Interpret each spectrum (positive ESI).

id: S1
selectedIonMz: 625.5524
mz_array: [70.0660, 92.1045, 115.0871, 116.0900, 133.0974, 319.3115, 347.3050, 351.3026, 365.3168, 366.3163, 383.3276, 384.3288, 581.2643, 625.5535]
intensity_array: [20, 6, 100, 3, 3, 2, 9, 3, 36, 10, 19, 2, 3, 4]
assignment: ["C4H8N+", null, "C5H11N2O+", null, null, null, null, null, "C22H41N2O2+", null, "C22H43N2O3+", null, null, "C37H73N2O5+ precursor"]
Call: C37H73N2O5+; most likely C37H72N2O5 as [M+H]+. No structure assigned. Class: Carboxylic acids and derivatives. It comes off at 18.3 min.
Candidates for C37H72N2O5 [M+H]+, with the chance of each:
- 19% Ornithine-containing lipid, CC(C)CCCCCCCCCCCC(=O)OC(CCCCCCCCCCCC(C)C)CC(=O)NC(CCCN)C(=O)O
- 5% CCCCCCCCCCCCCCC(CC(=O)NC(CCCN)C(=O)O)OC(=O)CCCCCCCCCCCC(C)C (in silico)
- 76% not listed

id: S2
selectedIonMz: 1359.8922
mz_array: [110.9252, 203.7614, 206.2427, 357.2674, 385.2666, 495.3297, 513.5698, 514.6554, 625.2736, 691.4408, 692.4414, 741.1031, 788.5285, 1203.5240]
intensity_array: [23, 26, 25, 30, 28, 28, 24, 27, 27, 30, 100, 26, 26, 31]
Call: Ion formula probably C74H128NaO20+. This scan alone may not settle the call. Some main peaks are unassigned, so the spectrum may be mixed. It comes off at 18.6 min.

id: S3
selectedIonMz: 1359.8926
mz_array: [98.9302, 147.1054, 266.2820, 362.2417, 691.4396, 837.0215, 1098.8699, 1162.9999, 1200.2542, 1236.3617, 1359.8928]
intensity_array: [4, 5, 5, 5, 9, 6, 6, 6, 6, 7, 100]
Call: Ion formula probably C74H128NaO20+. This scan alone may not settle the call. It comes off at 18.5 min.

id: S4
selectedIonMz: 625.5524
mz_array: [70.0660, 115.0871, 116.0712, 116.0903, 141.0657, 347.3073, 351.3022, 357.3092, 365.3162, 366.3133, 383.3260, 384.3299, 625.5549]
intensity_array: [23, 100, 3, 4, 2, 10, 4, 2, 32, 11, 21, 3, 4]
assignment: ["C4H8N+", "C5H11N2O+", null, null, null, null, "C21H39N2O2+", null, "C22H41N2O2+", null, null, null, "C37H73N2O5+ precursor"]
Call: C37H73N2O5+; most likely C37H72N2O5 as [M+H]+. No structure assigned. It comes off at 18.3 min.
Candidates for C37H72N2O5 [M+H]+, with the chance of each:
- 19% Ornithine-containing lipid, CC(C)CCCCCCCCCCCC(=O)OC(CCCCCCCCCCCC(C)C)CC(=O)NC(CCCN)C(=O)O
- 5% CCCCCCCCCCCCCCC(CC(=O)NC(CCCN)C(=O)O)OC(=O)CCCCCCCCCCCC(C)C (in silico)
- 76% not listed

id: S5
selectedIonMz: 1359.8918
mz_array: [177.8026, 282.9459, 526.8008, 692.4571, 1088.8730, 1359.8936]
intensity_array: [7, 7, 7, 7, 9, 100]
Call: Ion formula probably C74H128NaO20+. This scan alone may not settle the call. It comes off at 18.3 min.

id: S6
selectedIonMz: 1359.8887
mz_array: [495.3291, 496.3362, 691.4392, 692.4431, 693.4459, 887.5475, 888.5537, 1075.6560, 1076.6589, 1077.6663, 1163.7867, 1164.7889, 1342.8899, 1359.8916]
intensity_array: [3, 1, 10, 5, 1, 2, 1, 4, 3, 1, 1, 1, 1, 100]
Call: Ion formula probably C74H128NaO20+. It comes off at 18.7 min.

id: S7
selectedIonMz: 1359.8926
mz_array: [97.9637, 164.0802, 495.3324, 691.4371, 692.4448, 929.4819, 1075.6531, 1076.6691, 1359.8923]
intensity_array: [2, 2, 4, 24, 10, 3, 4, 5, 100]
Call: Ion formula probably C74H128NaO20+. It comes off at 18.6 min.

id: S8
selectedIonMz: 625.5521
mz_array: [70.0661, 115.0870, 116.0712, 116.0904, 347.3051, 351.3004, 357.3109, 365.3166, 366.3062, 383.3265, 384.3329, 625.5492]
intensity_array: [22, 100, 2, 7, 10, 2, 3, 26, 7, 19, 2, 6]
assignment: ["C4H8N+", "C5H11N2O+", null, null, null, null, null, "C22H41N2O2+", null, null, null, "C37H73N2O5+ precursor"]
Call: C37H73N2O5+; most likely C37H72N2O5 as [M+H]+. No structure assigned. It comes off at 18.6 min.
Candidates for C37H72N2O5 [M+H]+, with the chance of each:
- 19% Ornithine-containing lipid, CC(C)CCCCCCCCCCCC(=O)OC(CCCCCCCCCCCC(C)C)CC(=O)NC(CCCN)C(=O)O
- 5% CCCCCCCCCCCCCCC(CC(=O)NC(CCCN)C(=O)O)OC(=O)CCCCCCCCCCCC(C)C (in silico)
- 76% not listed

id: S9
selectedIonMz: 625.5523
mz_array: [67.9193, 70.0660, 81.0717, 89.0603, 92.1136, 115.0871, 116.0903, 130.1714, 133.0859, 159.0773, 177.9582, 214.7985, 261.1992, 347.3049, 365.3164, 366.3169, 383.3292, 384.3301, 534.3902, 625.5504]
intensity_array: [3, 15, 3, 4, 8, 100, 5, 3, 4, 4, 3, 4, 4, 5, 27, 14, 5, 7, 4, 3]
assignment: [null, "C4H8N+", null, null, null, "C5H11N2O+", null, null, null, null, null, null, null, null, "C22H41N2O2+", null, "C22H43N2O3+", null, null, "C37H73N2O5+ precursor"]
Call: C37H73N2O5+; most likely C37H72N2O5 as [M+H]+. No structure assigned. Class: Carboxylic acids and derivatives. It comes off at 18.4 min.
Candidates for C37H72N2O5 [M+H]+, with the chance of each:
- 19% Ornithine-containing lipid, CC(C)CCCCCCCCCCCC(=O)OC(CCCCCCCCCCCC(C)C)CC(=O)NC(CCCN)C(=O)O
- 5% CCCCCCCCCCCCCCC(CC(=O)NC(CCCN)C(=O)O)OC(=O)CCCCCCCCCCCC(C)C (in silico)
- 76% not listed

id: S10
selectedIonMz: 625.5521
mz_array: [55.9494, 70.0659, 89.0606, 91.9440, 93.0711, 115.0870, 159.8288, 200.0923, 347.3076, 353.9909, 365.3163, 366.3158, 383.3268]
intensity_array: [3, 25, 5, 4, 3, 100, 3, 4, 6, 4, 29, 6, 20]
assignment: [null, "C4H8N+", null, null, null, "C5H11N2O+", null, "C9H14NO4+", null, null, "C22H41N2O2+", null, "C22H43N2O3+"]
Call: C37H73N2O5+; most likely C37H72N2O5 as [M+H]+. No structure assigned. It comes off at 18.6 min.
Candidates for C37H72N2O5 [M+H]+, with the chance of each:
- 19% Ornithine-containing lipid, CC(C)CCCCCCCCCCCC(=O)OC(CCCCCCCCCCCC(C)C)CC(=O)NC(CCCN)C(=O)O
- 5% CCCCCCCCCCCCCCC(CC(=O)NC(CCCN)C(=O)O)OC(=O)CCCCCCCCCCCC(C)C (in silico)
- 76% not listed

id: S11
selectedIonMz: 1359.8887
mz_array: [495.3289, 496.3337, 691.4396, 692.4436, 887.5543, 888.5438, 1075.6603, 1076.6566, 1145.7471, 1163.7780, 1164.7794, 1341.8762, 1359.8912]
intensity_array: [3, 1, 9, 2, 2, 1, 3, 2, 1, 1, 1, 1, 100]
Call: Ion formula probably C74H128NaO20+. It comes off at 18.7 min.

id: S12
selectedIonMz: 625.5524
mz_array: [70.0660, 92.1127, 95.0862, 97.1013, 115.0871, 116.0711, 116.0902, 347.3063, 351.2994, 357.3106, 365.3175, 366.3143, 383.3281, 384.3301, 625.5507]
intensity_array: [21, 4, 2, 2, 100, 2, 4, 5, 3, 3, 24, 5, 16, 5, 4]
assignment: ["C4H8N+", null, null, null, "C5H11N2O+", null, null, null, null, null, "C22H41N2O2+", null, "C22H43N2O3+", null, "C37H73N2O5+ precursor"]
Call: C37H73N2O5+; most likely C37H72N2O5 as [M+H]+. No structure assigned. Class: Carboxylic acids and derivatives. It comes off at 18.4 min.
Candidates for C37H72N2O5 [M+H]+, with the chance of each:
- 19% Ornithine-containing lipid, CC(C)CCCCCCCCCCCC(=O)OC(CCCCCCCCCCCC(C)C)CC(=O)NC(CCCN)C(=O)O
- 5% CCCCCCCCCCCCCCC(CC(=O)NC(CCCN)C(=O)O)OC(=O)CCCCCCCCCCCC(C)C (in silico)
- 76% not listed

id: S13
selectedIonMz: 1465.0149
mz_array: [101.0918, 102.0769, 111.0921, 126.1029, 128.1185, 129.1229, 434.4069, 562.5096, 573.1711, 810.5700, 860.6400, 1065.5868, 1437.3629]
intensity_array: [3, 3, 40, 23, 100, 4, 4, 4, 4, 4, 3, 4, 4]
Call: By mass alone: 128.1185 C6H14N3+, 126.1029 C6H12N3+, 111.0921 C6H11N2+. No formula scored well. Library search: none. It comes off at 18.7 min.

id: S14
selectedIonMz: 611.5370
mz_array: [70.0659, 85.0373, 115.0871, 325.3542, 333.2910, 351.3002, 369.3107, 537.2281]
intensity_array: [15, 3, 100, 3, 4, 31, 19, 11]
assignment: ["C4H8N+", null, "C5H11N2O+", null, "C21H37N2O+", null, null, null]
Call: C36H71N2O5+; most likely C36H70N2O5 as [M+H]+. No structure assigned. This scan alone may not settle the call. It comes off at 18.6 min.
Candidates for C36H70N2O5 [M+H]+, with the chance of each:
- 7% CCCCCCCCCCCCCC(CC(=O)NC(CCCN)C(=O)O)OC(=O)CCCCCCCCCCCC(C)C (in silico)
- 3% CCCCCCCCCCCCCCC(=O)OC(CCCCCCCCCCCCC)CC(=O)NC(CCCN)C(=O)O (in silico)
- 90% not listed

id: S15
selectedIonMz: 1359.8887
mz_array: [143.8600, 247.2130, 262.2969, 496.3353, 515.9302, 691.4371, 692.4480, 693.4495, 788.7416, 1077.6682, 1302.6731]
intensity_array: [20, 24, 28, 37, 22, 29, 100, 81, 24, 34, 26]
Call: Ion formula probably C74H128NaO20+. This scan alone may not settle the call. Some main peaks are unassigned, so the spectrum may be mixed. It comes off at 18.6 min.

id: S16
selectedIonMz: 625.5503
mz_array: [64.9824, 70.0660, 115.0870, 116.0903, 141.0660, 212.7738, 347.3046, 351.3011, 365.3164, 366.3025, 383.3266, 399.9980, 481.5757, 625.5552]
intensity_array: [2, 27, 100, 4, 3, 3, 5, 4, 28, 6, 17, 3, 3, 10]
assignment: [null, "C4H8N+", "C5H11N2O+", null, null, null, null, "C21H39N2O2+", "C22H41N2O2+", "C22H40NO3+", "C22H43N2O3+", null, null, "C37H73N2O5+ precursor"]
Call: C37H73N2O5+; most likely C37H72N2O5 as [M+H]+. No structure assigned. Class: Carboxylic acids and derivatives. It comes off at 18.7 min.
Candidates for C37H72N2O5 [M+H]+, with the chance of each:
- 19% Ornithine-containing lipid, CC(C)CCCCCCCCCCCC(=O)OC(CCCCCCCCCCCC(C)C)CC(=O)NC(CCCN)C(=O)O
- 5% CCCCCCCCCCCCCCC(CC(=O)NC(CCCN)C(=O)O)OC(=O)CCCCCCCCCCCC(C)C (in silico)
- 76% not listed

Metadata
Species: Theonella swinhoei
MS platform: Q Exactive
Preparation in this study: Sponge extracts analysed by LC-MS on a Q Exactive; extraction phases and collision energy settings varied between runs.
Study design: Extracts of Theonella swinhoei (white chemotype) sponges from Israel and Japan were analysed by LC-MS to study production of theonellamide peptides. Runs cover whole sponge, separated cell fractions and different extraction or acquisition settings.
Dataset: Theonella swinhoei (white chemotype)
